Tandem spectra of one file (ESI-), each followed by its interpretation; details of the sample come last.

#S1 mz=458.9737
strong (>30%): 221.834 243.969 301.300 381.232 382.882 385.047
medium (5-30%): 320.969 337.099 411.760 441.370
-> Ion formula probably C16H7Cl2F6N2O3-. Much of the strong signal is not assigned to this ion. It comes off at 11.7 min. Collision energy 35.

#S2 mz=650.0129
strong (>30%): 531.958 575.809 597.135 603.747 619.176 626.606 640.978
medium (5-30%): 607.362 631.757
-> Reads as inorganic or metal-containing ion. Estimated probability 0.65. The spectrum may be mixed. It comes off at 6.5 min. Collision energy 35.

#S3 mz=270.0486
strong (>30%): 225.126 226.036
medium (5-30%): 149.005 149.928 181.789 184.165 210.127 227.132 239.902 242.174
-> Ion formula probably C15H9O5-. What was isolated is the M+1 isotope of that ion. It comes off at 5.7 min. Collision energy 35.

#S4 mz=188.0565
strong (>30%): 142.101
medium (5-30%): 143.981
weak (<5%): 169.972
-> Ion formula probably C7H10NO5-. This scan alone may not settle the call. Much of the strong signal is not assigned to this ion. It comes off at 14.4 min. Collision energy 35.

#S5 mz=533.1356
strong (>30%): 191.020 [C6H7O7-]
-> Ion formula probably C18H29O18-. Estimated probability 0.82. The spectrum may be mixed. It comes off at 18.6 min. Collision energy 35.

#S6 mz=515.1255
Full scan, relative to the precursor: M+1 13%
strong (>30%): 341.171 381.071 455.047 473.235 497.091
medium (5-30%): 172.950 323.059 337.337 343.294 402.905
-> Ion formula probably C18H27O17-. Another ion of the same compound would help confirm this. Much of the strong signal is not assigned to this ion. It comes off at 14.9 min. Collision energy 35.

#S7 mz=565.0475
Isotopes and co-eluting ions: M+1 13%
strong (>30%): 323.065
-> Ion formula probably C15H23N2O17P2-. Estimated probability 0.89. It comes off at 15.3 min. Collision energy 35.
Ranked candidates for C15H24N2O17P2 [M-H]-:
  Uridine diphosphate glucose, O=c1nc(O)ccn1C1OC(COP(=O)(O)OP(=O)(O)OC2OC(CO)C(O)C(O)C2O)C(O)C1O 0.26
  O=c1ccn(C2OC(COP(=O)(O)OP(=O)(O)OC3OC(C(O)CO)C(O)C3O)C(O)C2O)c(=O)[nH]1 0.08
  O=CC(O)C(O)C(O)C(CO)OP(=O)(OCC1OC(n2ccc(=O)[nH]c2=O)C(O)C1O)OP(=O)(O)O 0.03
  O=c1ccn(C2OC(COP(=O)(O)OP(=O)(O)OCC3(O)OC(CO)C(O)C3O)C(O)C2O)c(=O)[nH]1 0.03
  not listed 0.60

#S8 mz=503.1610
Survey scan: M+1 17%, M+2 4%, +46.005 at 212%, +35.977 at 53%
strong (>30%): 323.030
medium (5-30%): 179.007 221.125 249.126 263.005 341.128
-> Candidate ion formulas, none certain: C23H27N4O7S- (80% of fragment height). It comes off at 12.5 min. Collision energy 35.

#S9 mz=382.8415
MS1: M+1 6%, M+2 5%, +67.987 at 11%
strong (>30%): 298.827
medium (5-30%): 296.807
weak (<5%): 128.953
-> Reads as inorganic or metal-containing ion. Estimated probability 0.65. It comes off at 11.2 min. Collision energy 35.

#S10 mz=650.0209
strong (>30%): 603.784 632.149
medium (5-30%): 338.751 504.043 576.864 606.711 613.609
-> Reads as inorganic or metal-containing ion. Estimated probability 0.65. The spectrum may be mixed. It comes off at 5.5 min. Collision energy 35.

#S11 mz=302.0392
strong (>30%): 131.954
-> Reads as inorganic or metal-containing ion. Estimated probability 0.65. It comes off at 11.7 min. Collision energy 35.

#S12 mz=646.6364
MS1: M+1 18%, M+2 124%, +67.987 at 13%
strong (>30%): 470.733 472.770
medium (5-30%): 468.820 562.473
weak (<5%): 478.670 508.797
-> Reads as inorganic or metal-containing ion. Estimated probability 0.65. It comes off at 11.0 min. Collision energy 35.

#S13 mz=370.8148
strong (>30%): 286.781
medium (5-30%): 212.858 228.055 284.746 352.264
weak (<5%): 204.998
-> Reads as inorganic or metal-containing ion. Estimated probability 0.65. It comes off at 11.6 min. Collision energy 35.

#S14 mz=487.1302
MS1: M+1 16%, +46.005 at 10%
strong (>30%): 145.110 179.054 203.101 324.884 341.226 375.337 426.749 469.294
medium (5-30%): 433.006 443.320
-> Ion formula probably C17H27O16-. Another ion of the same compound would help confirm this. Much of the strong signal is not assigned to this ion. It comes off at 14.9 min. Collision energy 35.

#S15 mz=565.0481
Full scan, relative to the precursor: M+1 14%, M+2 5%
strong (>30%): 323.080 [C14H16N2O5P-]
-> Tentatively Uridine diphosphate glucose, O=c1nc(O)ccn1C1OC(COP(=O)(O)OP(=O)(O)OC2OC(CO)C(O)C(O)C2O)C(O)C1O or a related isomer (C15H24N2O17P2, [M-H]-). Estimated probability 0.54. It comes off at 11.2 min. Collision energy 35.
Ranked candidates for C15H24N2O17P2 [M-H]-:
  Uridine diphosphate glucose, O=c1nc(O)ccn1C1OC(COP(=O)(O)OP(=O)(O)OC2OC(CO)C(O)C(O)C2O)C(O)C1O 0.54
  O=c1ccn(C2OC(COP(=O)(O)OP(=O)(O)OC3OC(C(O)CO)C(O)C3O)C(O)C2O)c(=O)[nH]1 0.03
  not listed 0.43

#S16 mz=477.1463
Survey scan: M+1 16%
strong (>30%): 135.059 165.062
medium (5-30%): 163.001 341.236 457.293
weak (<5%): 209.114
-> Candidate ion formulas, none certain: C24H24F3N2O3S- (72% of fragment height). If right, neutral C24H25F3N2O3S, [M-H]-. Under C24H24F3N2O3S-: fragments: 209.114 C13H15F2-, 135.059 C4H11N2OS-. It comes off at 12.9 min. Collision energy 35.

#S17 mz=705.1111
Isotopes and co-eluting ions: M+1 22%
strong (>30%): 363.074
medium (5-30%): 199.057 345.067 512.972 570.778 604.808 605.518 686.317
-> Candidate ion formulas, none certain: C22H29N2O24- (55% of fragment height). It comes off at 17.0 min. Collision energy 35.

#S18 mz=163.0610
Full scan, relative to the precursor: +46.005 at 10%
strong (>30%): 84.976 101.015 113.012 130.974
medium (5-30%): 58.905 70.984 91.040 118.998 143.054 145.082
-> Ion formula probably C6H11O5-. Much of the strong signal is not assigned to this ion. It comes off at 5.2 min. Collision energy 35.

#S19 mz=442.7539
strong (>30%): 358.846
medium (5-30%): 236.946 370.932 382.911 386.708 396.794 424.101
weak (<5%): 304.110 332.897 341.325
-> Reads as inorganic or metal-containing ion. Estimated probability 0.65. The spectrum may be mixed. It comes off at 11.1 min. Collision energy 35.

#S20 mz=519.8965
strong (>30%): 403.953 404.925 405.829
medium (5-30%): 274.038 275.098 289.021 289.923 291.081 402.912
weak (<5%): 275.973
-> Reads as inorganic or metal-containing ion. Estimated probability 0.65. It comes off at 9.8 min. Collision energy 35.

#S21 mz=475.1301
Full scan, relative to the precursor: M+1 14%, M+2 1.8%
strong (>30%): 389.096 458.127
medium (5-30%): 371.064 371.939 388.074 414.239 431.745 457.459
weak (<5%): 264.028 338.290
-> Candidate ion formulas, none certain: C24H22F3N2O3S- (57% of fragment height). If right, neutral C24H23F3N2O3S, [M-H]-. Under C24H22F3N2O3S-: main product ions: 389.096 C20H16F3N2OS-, 371.064 C19H10F3N2O3-. It comes off at 15.5 min. Collision energy 35.

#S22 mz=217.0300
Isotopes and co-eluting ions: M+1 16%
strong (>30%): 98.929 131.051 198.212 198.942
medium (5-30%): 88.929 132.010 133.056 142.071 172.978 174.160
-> Ion formula probably C5H12O7P-. What was isolated is the M+2 isotope of that ion. It comes off at 11.8 min. Collision energy 35.

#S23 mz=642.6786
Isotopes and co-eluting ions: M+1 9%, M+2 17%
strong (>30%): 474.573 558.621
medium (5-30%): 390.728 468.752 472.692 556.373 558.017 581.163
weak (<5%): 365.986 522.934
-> Reads as inorganic or metal-containing ion. Estimated probability 0.65. It comes off at 11.2 min. Collision energy 35.

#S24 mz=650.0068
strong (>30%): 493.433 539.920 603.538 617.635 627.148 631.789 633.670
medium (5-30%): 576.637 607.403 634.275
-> Reads as inorganic or metal-containing ion. Estimated probability 0.65. It comes off at 5.5 min. Collision energy 35.

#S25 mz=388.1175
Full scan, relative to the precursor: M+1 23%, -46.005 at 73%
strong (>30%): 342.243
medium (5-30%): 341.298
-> Ion formula probably C13H23O13-. What was isolated is the M+1 isotope of that ion. It comes off at 16.7 min. Collision energy 35.

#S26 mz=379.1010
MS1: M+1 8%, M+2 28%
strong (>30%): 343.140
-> Ion formula probably C12H24ClO11-. Another ion of the same compound would help confirm this. Much of the strong signal is not assigned to this ion. It comes off at 12.4 min. Collision energy 35.

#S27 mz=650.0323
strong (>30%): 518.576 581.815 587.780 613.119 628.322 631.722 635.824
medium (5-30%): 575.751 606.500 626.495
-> Reads as inorganic or metal-containing ion. Estimated probability 0.65. The spectrum may be mixed. It comes off at 5.7 min. Collision energy 35.

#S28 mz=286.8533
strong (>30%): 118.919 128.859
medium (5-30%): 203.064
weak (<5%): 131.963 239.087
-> Reads as inorganic or metal-containing ion. Estimated probability 0.65. It comes off at 11.6 min. Collision energy 35.

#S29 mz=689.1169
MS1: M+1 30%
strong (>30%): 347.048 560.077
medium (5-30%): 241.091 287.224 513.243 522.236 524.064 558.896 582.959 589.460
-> Candidate ion formulas, none certain: C22H29N2O23- (47% of fragment height). It comes off at 18.7 min. Collision energy 35.

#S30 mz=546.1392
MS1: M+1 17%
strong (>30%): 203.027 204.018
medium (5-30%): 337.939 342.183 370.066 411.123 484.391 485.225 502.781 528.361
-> Candidate ion formulas, none certain: C21H28N3O12S- (48% of fragment height). It comes off at 14.4 min. Collision energy 35.

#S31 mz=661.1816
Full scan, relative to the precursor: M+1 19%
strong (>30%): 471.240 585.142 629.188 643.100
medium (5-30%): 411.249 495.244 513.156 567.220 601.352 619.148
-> Candidate ion formulas, none certain: C22H38N4O15PS- (74% of fragment height). It comes off at 17.7 min. Collision energy 35.

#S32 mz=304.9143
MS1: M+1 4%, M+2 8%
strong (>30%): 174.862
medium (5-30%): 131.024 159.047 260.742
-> Reads as inorganic or metal-containing ion. Estimated probability 0.65. It comes off at 10.6 min. Collision energy 35.

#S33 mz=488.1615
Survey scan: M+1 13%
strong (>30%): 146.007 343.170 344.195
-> Candidate ion formulas, none certain: C25H25F3N3O2S- (93% of fragment height). It comes off at 12.1 min. Collision energy 35.

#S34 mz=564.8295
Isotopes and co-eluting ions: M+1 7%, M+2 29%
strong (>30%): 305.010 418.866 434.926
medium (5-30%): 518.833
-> Reads as inorganic or metal-containing ion. Estimated probability 0.65. It comes off at 10.2 min. Collision energy 35.

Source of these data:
Listed for the study as a whole: Petroselinum crispum, blank sample
Mass spectrometer: LTQ-FT (Thermo Fisher Scientific)
Sample metadata: tissue: shoot; cultivar: Paramount; organism: Petroselinum crispum
Project: LC-MS analysis of parsley
Repository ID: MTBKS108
